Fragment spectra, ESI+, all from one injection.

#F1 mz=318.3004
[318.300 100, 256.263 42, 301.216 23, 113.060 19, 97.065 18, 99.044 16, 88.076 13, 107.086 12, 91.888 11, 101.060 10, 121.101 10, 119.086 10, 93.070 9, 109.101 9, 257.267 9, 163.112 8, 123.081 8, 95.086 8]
Best ion formula, uncertain: C18H40NO3+. Estimated probability 0.89. Elutes at 4.2 min.
Peak formulas, by exact mass: m/z 318.300 C18H40NO3+ precursor; m/z 256.263 C16H34NO+ (C2H6O2 lost); m/z 123.081 C8H11O+; m/z 121.101 C9H13+; m/z 119.086 C9H11+; m/z 113.060 C6H9O2+; m/z 109.101 C8H13+; m/z 107.086 C8H11+; m/z 101.060 C5H9O2+; m/z 99.044 C5H7O2+; m/z 97.065 C6H9O+; m/z 95.086 C7H11+; m/z 93.070 C7H9+; m/z 88.076 C4H10NO+

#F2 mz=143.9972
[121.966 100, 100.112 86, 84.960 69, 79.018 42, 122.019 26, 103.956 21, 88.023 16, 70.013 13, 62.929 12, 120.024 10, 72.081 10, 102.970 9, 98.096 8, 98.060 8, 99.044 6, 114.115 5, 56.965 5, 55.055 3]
Fragments with one fitting formula: 79.018 C5H3O+. Elutes at 4.3 min.

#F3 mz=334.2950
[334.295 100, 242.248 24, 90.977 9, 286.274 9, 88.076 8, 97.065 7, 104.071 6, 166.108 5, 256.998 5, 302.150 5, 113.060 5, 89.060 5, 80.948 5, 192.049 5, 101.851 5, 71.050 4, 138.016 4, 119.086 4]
Best ion formula, uncertain: C18H40NO4+. Estimated probability 0.57. Elutes at 4.3 min.
Peak formulas, by exact mass: m/z 334.295 C18H40NO4+ precursor; m/z 286.274 C17H36NO2+ (CH4O2 lost); m/z 242.248 C15H32NO+ (C3H8O3 lost); m/z 166.108 C6H16NO4+; m/z 119.086 C9H11+; m/z 113.060 C6H9O2+; m/z 104.071 C4H10NO2+; m/z 97.065 C6H9O+; m/z 88.076 C4H10NO+; m/z 71.050 C4H7O+

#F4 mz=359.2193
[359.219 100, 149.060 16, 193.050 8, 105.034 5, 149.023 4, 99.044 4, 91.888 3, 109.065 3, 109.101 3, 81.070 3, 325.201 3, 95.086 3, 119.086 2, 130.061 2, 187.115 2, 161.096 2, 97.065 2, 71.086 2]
Best ion formula, uncertain: C20H32NaO4+. This scan alone may not settle the call. Estimated probability 0.79. Elutes at 4.3 min.
Peak formulas, by exact mass: m/z 359.219 C20H32NaO4+ precursor; m/z 161.096 C11H13O+; m/z 149.060 C9H9O2+; m/z 149.023 C8H5O3+; m/z 119.086 C9H11+; m/z 109.101 C8H13+; m/z 109.065 C7H9O+; m/z 105.034 C7H5O+; m/z 99.044 C5H7O2+; m/z 97.065 C6H9O+; m/z 95.086 C7H11+; m/z 81.070 C6H9+; m/z 71.086 C5H11+

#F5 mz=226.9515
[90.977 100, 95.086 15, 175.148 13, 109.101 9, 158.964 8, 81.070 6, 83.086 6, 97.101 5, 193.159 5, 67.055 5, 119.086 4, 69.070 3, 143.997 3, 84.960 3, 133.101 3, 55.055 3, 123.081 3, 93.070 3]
Reads as salt cluster ion (C3HO4F3Na3+). Estimated probability 0.95. Elutes at 4.3 min.

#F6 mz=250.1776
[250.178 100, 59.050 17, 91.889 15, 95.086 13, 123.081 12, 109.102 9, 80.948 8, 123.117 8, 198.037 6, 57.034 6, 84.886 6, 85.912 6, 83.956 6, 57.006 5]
Best ion formula, uncertain: C13H25NNaO2+. Another ion of the same compound would help confirm this. Estimated probability 0.85. Elutes at 4.3 min.
Peak formulas, by exact mass: m/z 250.178 C13H25NNaO2+ precursor; m/z 123.117 C9H15+; m/z 123.081 C8H11O+; m/z 109.102 C8H13+; m/z 95.086 C7H11+; m/z 59.050 C3H7O+; m/z 57.034 C3H5O+

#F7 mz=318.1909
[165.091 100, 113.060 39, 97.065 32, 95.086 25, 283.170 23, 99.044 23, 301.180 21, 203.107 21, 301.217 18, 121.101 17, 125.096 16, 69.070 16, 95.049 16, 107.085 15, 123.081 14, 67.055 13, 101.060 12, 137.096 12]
Best ion formula, uncertain: C15H28NO6+. This scan alone may not settle the call. Estimated probability 0.81. Elutes at 4.3 min.
Peak formulas, by exact mass: m/z 203.107 C13H15O2+; m/z 165.091 C10H13O2+; m/z 137.096 C9H13O+; m/z 125.096 C8H13O+; m/z 123.081 C8H11O+; m/z 121.101 C9H13+; m/z 113.060 C6H9O2+; m/z 107.085 C8H11+; m/z 101.060 C5H9O2+; m/z 99.044 C5H7O2+; m/z 97.065 C6H9O+; m/z 95.086 C7H11+; m/z 95.049 C6H7O+; m/z 69.070 C5H9+; m/z 67.055 C5H7+

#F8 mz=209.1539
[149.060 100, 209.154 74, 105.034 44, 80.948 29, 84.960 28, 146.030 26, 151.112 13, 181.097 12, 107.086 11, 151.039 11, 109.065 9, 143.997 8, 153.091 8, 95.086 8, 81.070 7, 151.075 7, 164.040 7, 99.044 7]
Best ion formula, uncertain: C13H21O2+. Much of the strong signal is not assigned to this ion. Elutes at 4.4 min.

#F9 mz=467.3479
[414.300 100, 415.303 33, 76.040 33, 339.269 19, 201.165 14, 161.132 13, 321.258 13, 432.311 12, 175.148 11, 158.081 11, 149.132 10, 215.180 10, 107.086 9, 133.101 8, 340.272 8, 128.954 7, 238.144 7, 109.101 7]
Likely Glycoursodeoxycholic acid, CC(CCC(=O)NCC(=O)O)C1CCC2C3C(O)CC4CC(O)CCC4(C)C3CCC12C or a close isomer (C26H43NO5, [M+NH4]+). Class: Steroids and steroid derivatives. Estimated probability 0.81. Elutes at 4.4 min.
Peak formulas, by exact mass: m/z 432.311 C26H42NO4+ (H2O + NH3 lost); m/z 414.300 C26H40NO3+ (2 H2O + NH3 lost); m/z 339.269 C24H35O+; m/z 321.258 C24H33+; m/z 238.144 C13H20NO3+; m/z 215.180 C16H23+; m/z 201.165 C15H21+; m/z 175.148 C13H19+; m/z 161.132 C12H17+; m/z 158.081 C7H12NO3+; m/z 149.132 C11H17+; m/z 133.101 C10H13+; m/z 109.101 C8H13+; m/z 107.086 C8H11+; m/z 76.040 C2H6NO2+

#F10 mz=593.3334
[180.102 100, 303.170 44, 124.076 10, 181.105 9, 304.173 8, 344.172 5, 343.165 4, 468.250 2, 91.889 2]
[M+H]+ of C33H44N4O6; best candidate, uncertain: Urobilinogen, CCC1=C(C)C(Cc2[nH]c(Cc3[nH]c(CC4NC(=O)C(C)=C4CC)c(C)c3CCC(=O)O)c(CCC(=O)O)c2C)NC1=O. Class: Tetrapyrroles and derivatives. Estimated probability 0.64. Elutes at 4.4 min.
Structure candidates for C33H44N4O6 [M+H]+, most likely first: Urobilinogen, CCC1=C(C)C(Cc2[nH]c(Cc3[nH]c(CC4NC(=O)C(C)=C4CC)c(C)c3CCC(=O)O)c(CCC(=O)O)c2C)NC1=O (0.64); CCC1=C(C)C(Cc2[nH]c(Cc3[nH]c(CC4NC(=O)C(CC)=C4C)c(C)c3CCC(=O)O)c(CCC(=O)O)c2C)NC1=O (0.06); something else (0.30)
Peak formulas, by exact mass: m/z 343.165 C19H23N2O4+; m/z 303.170 C17H23N2O3+; m/z 180.102 C10H14NO2+; m/z 124.076 C7H10NO+

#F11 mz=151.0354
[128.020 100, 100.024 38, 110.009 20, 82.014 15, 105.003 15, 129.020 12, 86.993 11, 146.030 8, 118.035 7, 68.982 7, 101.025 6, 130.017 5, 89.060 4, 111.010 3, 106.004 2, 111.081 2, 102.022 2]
Reads as magnesium adduct ion (MgC5H7N2O2+). Estimated probability 0.79. Elutes at 4.4 min.

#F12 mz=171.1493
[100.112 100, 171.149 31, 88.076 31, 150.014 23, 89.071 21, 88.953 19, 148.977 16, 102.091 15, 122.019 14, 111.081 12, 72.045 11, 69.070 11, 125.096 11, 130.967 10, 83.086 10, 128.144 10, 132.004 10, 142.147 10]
Ion C9H19N2O+, likely [M+H]+ of C9H18N2O; structure open. Estimated probability 0.83. Elutes at 4.4 min.
Peak formulas, by exact mass: m/z 171.149 C9H19N2O+ precursor; m/z 128.144 C8H18N+ (HNCO lost); m/z 125.096 C8H13O+ (CH6N2 lost); m/z 111.081 C7H11O+ (C2H8N2 lost); m/z 102.091 C5H12NO+ (C4H7N lost); m/z 100.112 C6H14N+ (C3H5NO lost); m/z 89.071 C3H9N2O+ (C6H10 lost); m/z 88.076 C4H10NO+ (C5H9N lost); m/z 83.086 C6H11+ (C3H8N2O lost); m/z 72.045 C3H6NO+ (C6H13N lost); m/z 69.070 C5H9+

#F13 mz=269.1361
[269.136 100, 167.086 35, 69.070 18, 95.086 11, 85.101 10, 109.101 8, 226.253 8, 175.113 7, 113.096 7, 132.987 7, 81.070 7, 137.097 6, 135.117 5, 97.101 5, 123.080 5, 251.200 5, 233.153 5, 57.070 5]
The ion is C12H22NaO5+. Another ion of the same compound would help confirm this. Estimated probability 0.97. Elutes at 4.5 min.
Peak formulas, by exact mass: m/z 269.136 C12H22NaO5+ precursor; m/z 175.113 C12H15O+ (H7NaO4 lost); m/z 137.097 C9H13O+; m/z 135.117 C10H15+; m/z 123.080 C8H11O+; m/z 113.096 C7H13O+; m/z 109.101 C8H13+; m/z 97.101 C7H13+; m/z 95.086 C7H11+; m/z 85.101 C6H13+; m/z 81.070 C6H9+; m/z 69.070 C5H9+; m/z 57.070 C4H9+

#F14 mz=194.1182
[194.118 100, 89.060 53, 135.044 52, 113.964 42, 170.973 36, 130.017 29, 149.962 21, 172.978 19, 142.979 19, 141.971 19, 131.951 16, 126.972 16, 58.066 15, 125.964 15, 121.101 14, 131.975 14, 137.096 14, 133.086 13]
Best ion formula, uncertain: C11H16NO2+. This scan alone may not settle the call. Much of the strong signal is not assigned to this ion. Elutes at 4.5 min.

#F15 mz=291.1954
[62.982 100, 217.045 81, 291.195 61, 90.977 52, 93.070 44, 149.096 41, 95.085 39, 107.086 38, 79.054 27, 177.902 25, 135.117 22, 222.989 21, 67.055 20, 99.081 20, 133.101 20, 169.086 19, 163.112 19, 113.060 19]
Ion C18H27O3+, likely [M+H]+ of C18H26O3; structure open. Estimated probability 0.77. Elutes at 4.5 min.
Structure candidates for C18H26O3 [M+H]+, most likely first: oxabolone, CC12CCC3C4CCC(=O)C(O)=C4CCC3C1CCC2O (0.08); CC12CCC(=O)OC1=CCC1C2CCC2(C)C(O)CCC12 (0.08); something else (0.84)
Peak formulas, by exact mass: m/z 291.195 C18H27O3+ precursor; m/z 169.086 C9H13O3+; m/z 163.112 C11H15O+; m/z 149.096 C10H13O+; m/z 135.117 C10H15+; m/z 133.101 C10H13+; m/z 113.060 C6H9O2+; m/z 107.086 C8H11+; m/z 99.081 C6H11O+; m/z 95.085 C7H11+; m/z 93.070 C7H9+; m/z 79.054 C6H7+; m/z 67.055 C5H7+

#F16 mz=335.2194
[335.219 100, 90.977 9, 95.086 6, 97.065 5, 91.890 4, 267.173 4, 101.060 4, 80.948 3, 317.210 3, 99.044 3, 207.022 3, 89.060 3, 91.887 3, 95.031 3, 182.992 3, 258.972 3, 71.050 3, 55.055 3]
Best ion formula, uncertain: C18H32NaO4+. This scan alone may not settle the call. Elutes at 4.5 min.

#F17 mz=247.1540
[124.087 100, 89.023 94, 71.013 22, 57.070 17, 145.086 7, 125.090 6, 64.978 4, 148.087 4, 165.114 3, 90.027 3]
The ion is C12H23O5+. Class: Hydroxy acids and derivatives. Estimated probability 0.99. Elutes at 4.5 min.
Peak formulas, by exact mass: m/z 145.086 C7H13O3+; m/z 89.023 C3H5O3+; m/z 71.013 C3H3O2+; m/z 57.070 C4H9+

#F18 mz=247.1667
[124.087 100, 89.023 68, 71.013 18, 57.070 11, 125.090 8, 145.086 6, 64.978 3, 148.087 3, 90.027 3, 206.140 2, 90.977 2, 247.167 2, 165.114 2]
The ion is C14H24NaO2+. Another ion of the same compound would help confirm this. Elutes at 4.5 min.

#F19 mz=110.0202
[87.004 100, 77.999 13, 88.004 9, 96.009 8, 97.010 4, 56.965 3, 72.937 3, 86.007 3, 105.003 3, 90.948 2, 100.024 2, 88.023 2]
Reads as magnesium adduct ion (MgC2H4N3O+). This scan alone may not settle the call. Estimated probability 0.89. Elutes at 4.5 min.

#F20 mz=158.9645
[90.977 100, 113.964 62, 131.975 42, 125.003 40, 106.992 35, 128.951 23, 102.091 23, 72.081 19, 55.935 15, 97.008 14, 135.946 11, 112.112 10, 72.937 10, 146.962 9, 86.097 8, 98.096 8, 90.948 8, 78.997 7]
No confident match or formula. Elutes at 4.5 min.

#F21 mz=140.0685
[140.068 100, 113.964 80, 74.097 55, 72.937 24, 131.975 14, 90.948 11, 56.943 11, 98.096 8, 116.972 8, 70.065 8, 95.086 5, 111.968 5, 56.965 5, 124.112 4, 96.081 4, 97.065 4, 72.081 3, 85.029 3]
Fragments with one fitting formula: 70.065 C4H8N+. Elutes at 4.6 min.

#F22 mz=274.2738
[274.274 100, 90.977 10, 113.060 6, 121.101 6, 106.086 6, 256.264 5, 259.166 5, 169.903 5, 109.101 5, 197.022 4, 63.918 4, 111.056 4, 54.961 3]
The ion is C16H36NO2+. This scan alone may not settle the call. Elutes at 4.6 min.

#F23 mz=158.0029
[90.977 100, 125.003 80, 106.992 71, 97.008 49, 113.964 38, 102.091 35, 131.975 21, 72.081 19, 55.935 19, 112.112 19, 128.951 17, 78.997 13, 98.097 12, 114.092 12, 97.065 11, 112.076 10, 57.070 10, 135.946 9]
No annotation. Elutes at 4.6 min.

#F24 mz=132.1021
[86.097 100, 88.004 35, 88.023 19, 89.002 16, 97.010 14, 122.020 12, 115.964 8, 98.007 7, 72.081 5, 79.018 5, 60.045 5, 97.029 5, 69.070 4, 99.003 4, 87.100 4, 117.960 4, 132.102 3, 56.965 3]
Tentatively Leucine, CC(C)CC(N)C(=O)O or a related isomer (C6H13NO2, [M+H]+). Class: Carboxylic acids and derivatives. Estimated probability 0.66. Elutes at 4.6 min.
Structure candidates for C6H13NO2 [M+H]+, most likely first: Leucine, CC(C)CC(N)C(=O)O (0.66); Isoleucine, CCC(C)C(N)C(=O)O (0.08); something else (0.26)
Peak formulas, by exact mass: m/z 132.102 C6H14NO2+ precursor; m/z 86.097 C5H12N+ (CH2O2 lost); m/z 72.081 C4H10N+ (C2H4O2 lost); m/z 60.045 C2H6NO+ (C4H8O lost)

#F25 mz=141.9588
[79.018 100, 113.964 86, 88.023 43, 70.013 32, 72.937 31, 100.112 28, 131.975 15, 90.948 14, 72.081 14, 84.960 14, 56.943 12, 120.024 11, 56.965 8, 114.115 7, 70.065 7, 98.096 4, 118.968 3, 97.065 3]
Reads as iron adduct ion (FeC3H4NO2+). This scan alone may not settle the call. Estimated probability 0.95. Elutes at 4.6 min.
